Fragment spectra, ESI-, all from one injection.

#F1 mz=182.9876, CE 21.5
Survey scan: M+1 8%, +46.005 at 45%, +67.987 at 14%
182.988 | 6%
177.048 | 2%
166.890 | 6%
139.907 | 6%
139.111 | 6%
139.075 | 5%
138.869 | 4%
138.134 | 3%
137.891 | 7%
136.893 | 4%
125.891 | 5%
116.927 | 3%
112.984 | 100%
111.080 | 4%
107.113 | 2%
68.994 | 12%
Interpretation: Reads as inorganic or metal-containing ion. Estimated probability 0.80. Observed at 17.2 min.

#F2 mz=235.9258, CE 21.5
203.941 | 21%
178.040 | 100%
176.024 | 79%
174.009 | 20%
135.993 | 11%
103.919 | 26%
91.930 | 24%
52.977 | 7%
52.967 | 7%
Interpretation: Reads as inorganic or metal-containing ion. A better scan would help confirm this. Estimated probability 0.78. The spectrum may be mixed. Observed at 17.2 min.

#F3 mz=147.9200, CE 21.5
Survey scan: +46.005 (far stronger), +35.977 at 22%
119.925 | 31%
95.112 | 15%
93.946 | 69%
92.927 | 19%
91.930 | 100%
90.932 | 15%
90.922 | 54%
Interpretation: Reads as inorganic or metal-containing ion. Estimated probability 0.80. Observed at 17.2 min.

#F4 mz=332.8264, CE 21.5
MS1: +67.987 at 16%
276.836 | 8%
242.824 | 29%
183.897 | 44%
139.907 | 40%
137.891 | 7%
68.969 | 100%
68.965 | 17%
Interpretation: Reads as inorganic or metal-containing ion. Estimated probability 0.80. Observed at 17.2 min.

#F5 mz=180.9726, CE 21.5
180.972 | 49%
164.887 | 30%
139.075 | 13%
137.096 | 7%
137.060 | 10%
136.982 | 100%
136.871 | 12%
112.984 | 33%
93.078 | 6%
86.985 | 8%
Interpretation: Reads as inorganic or metal-containing ion. Estimated probability 0.80. The spectrum may be mixed. Observed at 17.2 min.

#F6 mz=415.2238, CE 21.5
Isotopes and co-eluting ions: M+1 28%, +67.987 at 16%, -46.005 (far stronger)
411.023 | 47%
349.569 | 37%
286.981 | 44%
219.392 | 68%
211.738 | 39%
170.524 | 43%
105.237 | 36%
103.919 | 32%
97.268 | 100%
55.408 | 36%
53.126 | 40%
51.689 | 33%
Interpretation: Best ion formula, uncertain: C23H31N2O5-. A better scan would help confirm this. Some main peaks are unassigned, so the spectrum may be mixed. Observed at 17.2 min.

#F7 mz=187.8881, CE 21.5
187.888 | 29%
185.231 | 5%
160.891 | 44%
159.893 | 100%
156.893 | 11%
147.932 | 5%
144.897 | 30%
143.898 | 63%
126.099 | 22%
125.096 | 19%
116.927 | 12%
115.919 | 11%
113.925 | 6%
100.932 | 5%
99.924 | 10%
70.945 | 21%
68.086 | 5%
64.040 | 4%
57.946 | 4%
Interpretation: Reads as inorganic or metal-containing ion. Estimated probability 0.80. Observed at 17.2 min.

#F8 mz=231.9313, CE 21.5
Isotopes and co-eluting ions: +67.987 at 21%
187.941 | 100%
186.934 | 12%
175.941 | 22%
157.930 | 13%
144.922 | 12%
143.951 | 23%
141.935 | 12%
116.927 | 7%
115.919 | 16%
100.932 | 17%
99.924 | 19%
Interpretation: Reads as inorganic or metal-containing ion. Estimated probability 0.80. Observed at 17.2 min.

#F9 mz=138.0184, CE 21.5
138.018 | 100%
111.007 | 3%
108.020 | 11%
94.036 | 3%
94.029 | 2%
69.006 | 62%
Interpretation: Reads as inorganic or metal-containing ion. A better scan would help confirm this. Estimated probability 0.78. Observed at 17.3 min.

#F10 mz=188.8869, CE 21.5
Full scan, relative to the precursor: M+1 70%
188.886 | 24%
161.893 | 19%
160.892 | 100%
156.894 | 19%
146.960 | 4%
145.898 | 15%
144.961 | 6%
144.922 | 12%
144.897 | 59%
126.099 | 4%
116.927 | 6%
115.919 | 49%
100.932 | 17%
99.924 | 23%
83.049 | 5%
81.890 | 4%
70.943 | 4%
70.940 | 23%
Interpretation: Reads as inorganic or metal-containing ion. Estimated probability 0.80. Observed at 17.3 min.

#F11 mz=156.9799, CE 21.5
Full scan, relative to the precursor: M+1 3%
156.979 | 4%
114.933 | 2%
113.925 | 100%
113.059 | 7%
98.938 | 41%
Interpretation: Reads as inorganic or metal-containing ion. Estimated probability 0.80. Observed at 17.3 min.

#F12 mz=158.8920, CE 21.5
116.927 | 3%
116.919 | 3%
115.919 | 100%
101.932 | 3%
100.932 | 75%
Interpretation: Reads as inorganic or metal-containing ion. Estimated probability 0.80. The spectrum may be mixed. Observed at 17.3 min.

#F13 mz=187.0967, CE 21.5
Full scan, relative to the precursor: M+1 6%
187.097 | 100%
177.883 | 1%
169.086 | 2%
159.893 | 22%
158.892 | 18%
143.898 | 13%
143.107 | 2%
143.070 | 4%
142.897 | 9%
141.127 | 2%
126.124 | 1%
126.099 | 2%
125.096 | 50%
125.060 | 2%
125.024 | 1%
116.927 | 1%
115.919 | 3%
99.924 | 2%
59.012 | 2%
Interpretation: Reads as inorganic or metal-containing ion. A better scan would help confirm this. Estimated probability 0.78. Observed at 17.3 min.

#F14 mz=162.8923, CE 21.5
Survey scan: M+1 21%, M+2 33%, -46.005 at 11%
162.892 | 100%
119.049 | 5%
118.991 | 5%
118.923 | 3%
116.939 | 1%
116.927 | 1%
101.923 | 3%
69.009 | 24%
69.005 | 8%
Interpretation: Reads as inorganic or metal-containing ion. A better scan would help confirm this. Estimated probability 0.78. Observed at 17.3 min.

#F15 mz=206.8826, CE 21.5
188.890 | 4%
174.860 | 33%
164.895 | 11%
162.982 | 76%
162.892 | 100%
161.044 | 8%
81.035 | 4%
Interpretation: Reads as inorganic or metal-containing ion. Estimated probability 0.80. The spectrum may be mixed. Observed at 17.3 min.

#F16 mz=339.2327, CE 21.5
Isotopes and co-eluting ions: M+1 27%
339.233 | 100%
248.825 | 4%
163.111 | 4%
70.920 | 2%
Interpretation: Best ion formula, uncertain: C23H31O2-. Observed at 17.3 min.

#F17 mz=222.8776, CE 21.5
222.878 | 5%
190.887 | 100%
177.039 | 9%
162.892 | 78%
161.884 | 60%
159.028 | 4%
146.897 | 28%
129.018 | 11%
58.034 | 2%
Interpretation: Reads as inorganic or metal-containing ion. Estimated probability 0.80. Observed at 17.4 min.

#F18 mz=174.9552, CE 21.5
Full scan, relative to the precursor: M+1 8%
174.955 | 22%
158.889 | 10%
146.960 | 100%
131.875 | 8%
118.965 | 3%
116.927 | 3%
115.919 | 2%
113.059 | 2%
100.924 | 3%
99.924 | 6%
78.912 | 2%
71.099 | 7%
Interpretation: Reads as inorganic or metal-containing ion. A better scan would help confirm this. Estimated probability 0.78. Observed at 17.4 min.

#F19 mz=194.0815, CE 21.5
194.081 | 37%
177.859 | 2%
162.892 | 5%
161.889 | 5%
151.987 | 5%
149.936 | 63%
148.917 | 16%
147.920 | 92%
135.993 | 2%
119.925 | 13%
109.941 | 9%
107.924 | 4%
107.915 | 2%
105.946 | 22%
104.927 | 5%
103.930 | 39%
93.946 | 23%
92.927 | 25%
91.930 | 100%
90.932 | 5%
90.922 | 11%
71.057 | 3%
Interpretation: Reads as inorganic or metal-containing ion. Estimated probability 0.80. The spectrum may be mixed. Observed at 17.4 min.

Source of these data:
Sample origin: Solanum lycopersicum
Mass spectrometer: Thermo Q Exactive Plus Orbitrap
Study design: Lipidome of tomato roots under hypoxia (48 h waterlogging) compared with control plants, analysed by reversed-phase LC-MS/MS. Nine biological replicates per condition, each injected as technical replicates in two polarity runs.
Sample: method: C30 reversed phase, negative mode; extract: isopropanol/chloroform/methanol lipid extraction; treatment: hypoxia (48 h waterlogging); strain: Moneymaker; material: roots
Project: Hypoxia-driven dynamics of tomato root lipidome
